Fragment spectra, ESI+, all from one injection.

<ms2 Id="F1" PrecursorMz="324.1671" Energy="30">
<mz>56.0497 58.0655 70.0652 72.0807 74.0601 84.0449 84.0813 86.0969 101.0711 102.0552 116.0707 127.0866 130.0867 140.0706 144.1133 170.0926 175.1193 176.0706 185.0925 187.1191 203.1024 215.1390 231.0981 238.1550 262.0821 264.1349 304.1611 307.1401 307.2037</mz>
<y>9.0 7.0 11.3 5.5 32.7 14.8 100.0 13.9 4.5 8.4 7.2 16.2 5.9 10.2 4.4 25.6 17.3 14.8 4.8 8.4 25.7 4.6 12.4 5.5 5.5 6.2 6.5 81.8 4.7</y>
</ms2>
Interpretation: Neutral losses: NH3 to 307.1401. Candidate ion formulas, none certain: C14H22N5O4+ (score 0.85, explains 93%). Top candidate: [M+H]+ of C14H21N5O4. Under C14H22N5O4+: assigned ions: 307.1401 C14H19N4O4+, 264.1349 C13H18N3O3+, 238.1550 C12H20N3O2+, 215.1390 C10H19N2O3+, 203.1024 C8H15N2O4+, 187.1191 C7H15N4O2+, 185.0925 C8H13N2O3+, 176.0706 C10H10NO2+, 175.1193 C6H15N4O2+, 170.0926 C7H12N3O2+, 144.1133 C6H14N3O+, 140.0706 C7H10NO2+, 130.0867 C6H12NO2+, 127.0866 C6H11N2O+, 116.0707 C5H10NO2+, 102.0552 C4H8NO2+, 101.0711 C4H9N2O+, 86.0969 C5H12N+, 84.0813 C5H10N+, 84.0449 C4H6NO+, 74.0601 C3H8NO+, 72.0807 C4H10N+, 70.0652 C4H8N+, 58.0655 C3H8N+, 56.0497 C3H6N+. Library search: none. RT 3.0 min.

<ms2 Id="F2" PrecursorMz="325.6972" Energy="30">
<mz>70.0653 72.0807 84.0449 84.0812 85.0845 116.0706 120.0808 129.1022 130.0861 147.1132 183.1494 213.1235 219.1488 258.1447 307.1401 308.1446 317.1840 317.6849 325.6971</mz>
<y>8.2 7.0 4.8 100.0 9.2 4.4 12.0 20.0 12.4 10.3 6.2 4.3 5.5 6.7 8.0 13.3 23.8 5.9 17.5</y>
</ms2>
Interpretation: By mass alone: 120.0808 C8H10N+, 84.0812 C5H10N+, 72.0807 C4H10N+, 70.0653 C4H8N+. Possible markers: 84.0812 (lysine or pipecolate immonium). Formula: undetermined. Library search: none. The spectrum may be mixed. RT 3.0 min.

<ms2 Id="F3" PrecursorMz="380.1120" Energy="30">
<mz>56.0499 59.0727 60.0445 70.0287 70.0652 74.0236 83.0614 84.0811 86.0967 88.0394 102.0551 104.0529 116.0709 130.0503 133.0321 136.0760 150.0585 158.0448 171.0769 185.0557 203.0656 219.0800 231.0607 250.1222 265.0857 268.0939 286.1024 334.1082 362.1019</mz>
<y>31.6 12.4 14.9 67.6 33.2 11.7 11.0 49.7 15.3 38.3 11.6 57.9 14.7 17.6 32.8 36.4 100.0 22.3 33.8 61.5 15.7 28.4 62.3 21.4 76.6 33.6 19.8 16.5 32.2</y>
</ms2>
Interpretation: Neutral losses: H2O to 362.1019. Candidate ion formulas, none certain: C13H22N3O8S+ (score 0.86, explains 92%). Top candidate: [M+H]+ of C13H21N3O8S. Under C13H22N3O8S+: fragment formulas: 362.1019 C13H20N3O7S+, 268.0939 C11H14N3O5+, 265.0857 C9H17N2O5S+, 250.1222 C9H20N3O3S+, 231.0607 C8H11N2O6+, 219.0800 C8H15N2O3S+, 203.0656 C7H11N2O5+, 185.0557 C7H9N2O4+, 171.0769 C7H11N2O3+, 158.0448 C6H8NO4+, 150.0585 C5H12NO2S+, 136.0760 C8H10NO+, 133.0321 C5H9O2S+, 130.0503 C5H8NO3+, 116.0709 C5H10NO2+, 104.0529 C4H10NS+, 102.0551 C4H8NO2+, 88.0394 C3H6NO2+, 86.0967 C5H12N+, 84.0811 C5H10N+, 83.0614 C4H7N2+, 74.0236 C2H4NO2+, 70.0652 C4H8N+, 70.0287 C3H4NO+, 60.0445 C2H6NO+, 56.0499 C3H6N+. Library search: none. RT 3.0 min.

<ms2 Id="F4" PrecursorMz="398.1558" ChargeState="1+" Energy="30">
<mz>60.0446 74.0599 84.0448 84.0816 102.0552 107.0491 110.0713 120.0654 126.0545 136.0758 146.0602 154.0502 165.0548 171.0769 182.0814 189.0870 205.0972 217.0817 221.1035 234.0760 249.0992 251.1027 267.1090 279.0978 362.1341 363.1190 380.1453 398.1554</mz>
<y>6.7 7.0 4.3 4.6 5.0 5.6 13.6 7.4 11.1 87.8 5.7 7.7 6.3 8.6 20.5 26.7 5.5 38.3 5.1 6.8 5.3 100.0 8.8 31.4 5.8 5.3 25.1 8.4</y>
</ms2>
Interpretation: [M+H]+ of C17H23N3O8; a weak lead is Asp-Tyr-Thr, CC(O)C(NC(=O)C(Cc1ccc(O)cc1)NC(=O)C(N)CC(=O)O)C(=O)O or something close to it. Likely class: Polypeptides. RT 3.0 min.
Fragment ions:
398.1554: precursor
380.1453: C17H22N3O7+
363.1190: C17H19N2O7+
362.1341: C17H20N3O6+
279.0978: C13H15N2O5+
251.1027: C12H15N2O4+
234.0760: C12H12NO4+
217.0817: C8H13N2O5+
205.0972: C11H13N2O2+
189.0870: C7H13N2O4+
182.0814: C9H12NO3+
171.0769: C7H11N2O3+
165.0548: C9H9O3+
154.0502: C7H8NO3+
146.0602: C9H8NO+
136.0758: C8H10NO+
126.0545: C6H8NO2+
120.0654: C4H10NO3+
110.0713: C5H8N3+
107.0491: C7H7O+
102.0552: C4H8NO2+
84.0816: C5H10N+
84.0448: C4H6NO+
74.0599: C3H8NO+
60.0446: C2H6NO+

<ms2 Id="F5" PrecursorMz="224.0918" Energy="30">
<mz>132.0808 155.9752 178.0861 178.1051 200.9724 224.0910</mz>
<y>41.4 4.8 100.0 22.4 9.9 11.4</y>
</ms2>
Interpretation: Ion formula probably C11H14NO4+. The call may need more than this one scan. RT 3.0 min.
Fragment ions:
224.0910: precursor
178.0861: C10H12NO2+
132.0808: C9H10N+
Structure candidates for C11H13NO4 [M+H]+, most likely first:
2-(carboxymethylamino)-3-phenylpropanoic acid, O=C(O)CNC(Cc1ccccc1)C(=O)O 38%
not listed 62%

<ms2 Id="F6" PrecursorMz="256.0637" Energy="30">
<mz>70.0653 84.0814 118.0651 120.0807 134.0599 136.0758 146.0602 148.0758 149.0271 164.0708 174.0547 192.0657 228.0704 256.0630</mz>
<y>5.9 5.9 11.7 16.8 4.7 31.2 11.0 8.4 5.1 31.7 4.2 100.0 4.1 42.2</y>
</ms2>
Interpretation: Ion formula probably C11H14NO4S+. The call may need more than this one scan. RT 3.0 min.
Fragment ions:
256.0630: precursor
192.0657: C10H10NO3+
174.0547: C10H8NO2+
164.0708: C9H10NO2+
149.0271: C5H9O3S+
148.0758: C9H10NO+
146.0602: C9H8NO+
136.0758: C8H10NO+
134.0599: C8H8NO+
120.0807: C8H10N+
118.0651: C8H8N+
84.0814: C5H10N+
70.0653: C4H8N+

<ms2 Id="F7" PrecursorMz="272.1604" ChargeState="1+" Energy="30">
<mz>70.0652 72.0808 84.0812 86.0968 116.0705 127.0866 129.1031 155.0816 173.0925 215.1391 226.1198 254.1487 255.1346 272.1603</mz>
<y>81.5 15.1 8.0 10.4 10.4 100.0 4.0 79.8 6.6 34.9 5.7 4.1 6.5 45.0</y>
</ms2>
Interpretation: [M+H]+ of C12H21N3O4; a weak lead is Gly-Pro-Val, CC(C)C(NC(=O)C1CCCN1C(=O)CN)C(=O)O or something close to it. Likely class: Polypeptides. RT 3.0 min.
Fragment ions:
272.1603: precursor
255.1346: C12H19N2O4+
215.1391: C10H19N2O3+
173.0925: C7H13N2O3+
155.0816: C7H11N2O2+
129.1031: C6H13N2O+
127.0866: C6H11N2O+
116.0705: C5H10NO2+
86.0968: C5H12N+
84.0812: C5H10N+
72.0808: C4H10N+
70.0652: C4H8N+
Structure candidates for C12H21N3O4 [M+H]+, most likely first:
Gly-Pro-Val, CC(C)C(NC(=O)C1CCCN1C(=O)CN)C(=O)O 68%
not listed 32%

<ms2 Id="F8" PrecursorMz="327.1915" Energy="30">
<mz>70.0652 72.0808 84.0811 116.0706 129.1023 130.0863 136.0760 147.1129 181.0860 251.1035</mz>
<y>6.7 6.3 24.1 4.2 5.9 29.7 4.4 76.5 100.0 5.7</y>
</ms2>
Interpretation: Ion C16H27N2O5+, likely [M+H]+ of C16H26N2O5; structure open. Likely class: Carboxylic acids and derivatives. RT 3.0 min.
Fragment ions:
181.0860: C10H13O3+
147.1129: C6H15N2O2+
136.0760: C8H10NO+
130.0863: C6H12NO2+
129.1023: C6H13N2O+
116.0706: C5H10NO2+
84.0811: C5H10N+
72.0808: C4H10N+
70.0652: C4H8N+

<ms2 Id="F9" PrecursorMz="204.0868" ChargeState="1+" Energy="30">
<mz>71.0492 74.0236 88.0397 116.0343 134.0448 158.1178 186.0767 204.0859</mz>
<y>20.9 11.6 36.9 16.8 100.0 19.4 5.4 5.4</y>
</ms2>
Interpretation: Likely 2-(butanoylamino)butanedioic acid, CCCC(=O)NC(CC(=O)O)C(=O)O (C8H13NO5, [M+H]+). Likely class: Carboxylic acids and derivatives. RT 3.1 min.
Fragment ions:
204.0859: precursor
186.0767: C8H12NO4+
134.0448: C4H8NO4+ from *NC(CC(=O)O)C(=O)O
116.0343: C4H6NO3+
88.0397: C3H6NO2+
74.0236: C2H4NO2+
71.0492: C4H7O+ from *C(=O)CCC
Structure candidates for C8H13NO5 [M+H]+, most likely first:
2-(butanoylamino)butanedioic acid, CCCC(=O)NC(CC(=O)O)C(=O)O 75%
not listed 25%

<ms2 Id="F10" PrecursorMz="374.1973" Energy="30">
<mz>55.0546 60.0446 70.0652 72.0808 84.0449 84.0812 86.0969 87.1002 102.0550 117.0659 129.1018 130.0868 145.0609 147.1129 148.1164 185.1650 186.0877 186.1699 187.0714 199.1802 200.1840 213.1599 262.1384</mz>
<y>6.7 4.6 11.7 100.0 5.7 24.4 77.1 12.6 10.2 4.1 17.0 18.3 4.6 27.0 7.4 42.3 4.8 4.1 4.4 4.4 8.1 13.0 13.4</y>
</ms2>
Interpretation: By mass alone: 147.1129 C6H15N2O2+, 130.0868 C6H12NO2+, 102.0550 C4H8NO2+, 86.0969 C5H12N+, 84.0812 C5H10N+, 84.0449 C4H6NO+, 72.0808 C4H10N+, 70.0652 C4H8N+, 55.0546 C4H7+. Possible markers: 86.0969 (leucine or isoleucine immonium), 84.0812 (lysine or pipecolate immonium). Formula: undetermined. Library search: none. RT 3.1 min.

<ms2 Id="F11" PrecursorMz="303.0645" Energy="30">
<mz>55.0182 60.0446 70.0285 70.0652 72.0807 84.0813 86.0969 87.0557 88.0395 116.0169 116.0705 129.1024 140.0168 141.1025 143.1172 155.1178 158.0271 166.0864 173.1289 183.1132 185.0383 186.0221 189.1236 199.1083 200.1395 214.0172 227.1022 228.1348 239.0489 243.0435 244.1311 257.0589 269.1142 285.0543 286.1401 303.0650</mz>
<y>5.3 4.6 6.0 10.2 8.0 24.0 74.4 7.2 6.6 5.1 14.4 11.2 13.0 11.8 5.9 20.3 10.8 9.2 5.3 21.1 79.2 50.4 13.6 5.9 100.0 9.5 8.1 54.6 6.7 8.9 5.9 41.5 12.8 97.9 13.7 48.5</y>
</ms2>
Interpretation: Ion C11H15N2O6S+, likely [M+H]+ of C11H14N2O6S; structure open. The spectrum may be mixed. RT 3.1 min.
Fragment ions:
303.0650: precursor
285.0543: C11H13N2O5S+
257.0589: C10H13N2O4S+
243.0435: C9H11N2O4S+
239.0489: C10H11N2O3S+
227.1022: C10H15N2O4+
214.0172: C8H8NO4S+
199.1083: C9H15N2O3+
186.0221: C7H8NO3S+
185.0383: C7H9N2O2S+
183.1132: C9H15N2O2+
166.0864: C9H12NO2+
158.0271: C6H8NO2S+
155.1178: C8H15N2O+
141.1025: C7H13N2O+
140.0168: C6H6NOS+
116.0705: C5H10NO2+
116.0169: C4H6NOS+
88.0395: C3H6NO2+
87.0557: C3H7N2O+
86.0969: C5H12N+
84.0813: C5H10N+
72.0807: C4H10N+
70.0652: C4H8N+
70.0285: C3H4NO+
60.0446: C2H6NO+
55.0182: C3H3O+

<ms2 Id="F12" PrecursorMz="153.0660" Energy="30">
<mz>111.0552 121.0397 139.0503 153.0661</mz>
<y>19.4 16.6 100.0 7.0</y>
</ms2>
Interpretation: [M+H]+ of C7H8N2O2; best candidate, uncertain: methyl 5-aminopyridine-2-carboxylate, COC(=O)c1ccc(N)cn1. Likely class: Pyridines and derivatives. RT 3.1 min.
Fragment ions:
153.0661: precursor
139.0503: C6H7N2O2+
121.0397: C6H5N2O+
111.0552: C5H7N2O+
Structure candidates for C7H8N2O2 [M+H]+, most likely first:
methyl 5-aminopyridine-2-carboxylate, COC(=O)c1ccc(N)cn1 56%
not listed 44%

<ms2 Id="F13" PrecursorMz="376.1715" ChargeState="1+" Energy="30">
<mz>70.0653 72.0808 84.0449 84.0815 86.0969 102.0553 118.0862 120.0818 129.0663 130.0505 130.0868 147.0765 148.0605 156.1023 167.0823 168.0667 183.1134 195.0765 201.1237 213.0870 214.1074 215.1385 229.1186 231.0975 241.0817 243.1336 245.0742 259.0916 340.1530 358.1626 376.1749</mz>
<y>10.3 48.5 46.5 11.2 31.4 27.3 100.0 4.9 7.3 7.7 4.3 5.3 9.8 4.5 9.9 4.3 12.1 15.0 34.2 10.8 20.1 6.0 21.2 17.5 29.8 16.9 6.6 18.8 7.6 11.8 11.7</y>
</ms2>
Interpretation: [M+H]+ of C15H25N3O8; a weak lead is Glu-Glu-Val, CC(C)C(NC(=O)C(CCC(=O)O)NC(=O)C(N)CCC(=O)O)C(=O)O or something close to it. Likely class: Polypeptides. RT 3.1 min.
Fragment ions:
376.1749: precursor
243.1336: C11H19N2O4+
241.0817: C10H13N2O5+
231.0975: C9H15N2O5+
229.1186: C10H17N2O4+
215.1385: C10H19N2O3+
214.1074: C10H16NO4+
213.0870: C9H13N2O4+
201.1237: C9H17N2O3+
195.0765: C9H11N2O3+
183.1134: C9H15N2O2+
167.0823: C8H11N2O2+
156.1023: C8H14NO2+
148.0605: C5H10NO4+
147.0765: C5H11N2O3+
130.0868: C6H12NO2+
130.0505: C5H8NO3+
129.0663: C5H9N2O2+
120.0818: C8H10N+
118.0862: C5H12NO2+
102.0553: C4H8NO2+
86.0969: C5H12N+
84.0815: C5H10N+
84.0449: C4H6NO+
72.0808: C4H10N+
70.0653: C4H8N+
Structure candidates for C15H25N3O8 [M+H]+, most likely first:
Glu-Glu-Val, CC(C)C(NC(=O)C(CCC(=O)O)NC(=O)C(N)CCC(=O)O)C(=O)O 56%
not listed 44%

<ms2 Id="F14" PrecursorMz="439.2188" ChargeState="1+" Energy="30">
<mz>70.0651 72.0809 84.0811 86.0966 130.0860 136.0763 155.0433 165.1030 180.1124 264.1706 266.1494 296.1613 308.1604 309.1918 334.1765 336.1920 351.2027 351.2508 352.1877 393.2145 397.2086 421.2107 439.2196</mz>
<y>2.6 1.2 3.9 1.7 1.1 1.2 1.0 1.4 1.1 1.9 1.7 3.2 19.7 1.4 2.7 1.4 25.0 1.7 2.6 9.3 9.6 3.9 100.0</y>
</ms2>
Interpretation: Ion C20H31N4O7+, likely [M+H]+ of C20H30N4O7; structure open. RT 3.1 min.
Fragment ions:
439.2196: precursor
397.2086: C18H29N4O6+
393.2145: C19H29N4O5+
352.1877: C17H26N3O5+
351.2027: C17H27N4O4+
336.1920: C17H26N3O4+
334.1765: C17H24N3O4+
308.1604: C15H22N3O4+
296.1613: C14H22N3O4+
266.1494: C13H20N3O3+
264.1706: C14H22N3O2+
180.1124: C9H14N3O+
165.1030: C9H13N2O+
136.0763: C8H10NO+
130.0860: C6H12NO2+
86.0966: C5H12N+
84.0811: C5H10N+
72.0809: C4H10N+
70.0651: C4H8N+

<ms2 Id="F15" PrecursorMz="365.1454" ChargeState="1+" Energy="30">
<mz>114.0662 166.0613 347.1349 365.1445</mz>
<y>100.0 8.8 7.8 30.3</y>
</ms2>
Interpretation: Ion formula probably C16H21N4O6+. RT 3.1 min.
Fragment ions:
365.1445: precursor
347.1349: C16H19N4O5+
166.0613: C7H8N3O2+
114.0662: C4H8N3O+

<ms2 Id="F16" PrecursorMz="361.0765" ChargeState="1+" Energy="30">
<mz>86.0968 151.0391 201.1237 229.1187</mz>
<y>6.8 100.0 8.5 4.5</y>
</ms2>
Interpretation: Ion formula probably C14H17O11+. RT 3.1 min.
Fragment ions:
151.0391: C8H7O3+

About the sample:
Mass spectrometer: Thermo Q Exactive Orbitrap
This injection: run type: pooled QC; material: Feces; chromatography: Reversed phase; Thermo Hypersil GOLD aQ (100 x 2.1mm,1.9um)
Study: An anaerobic pathogen operates oxidative metabolism to colonize the inflamed intestine
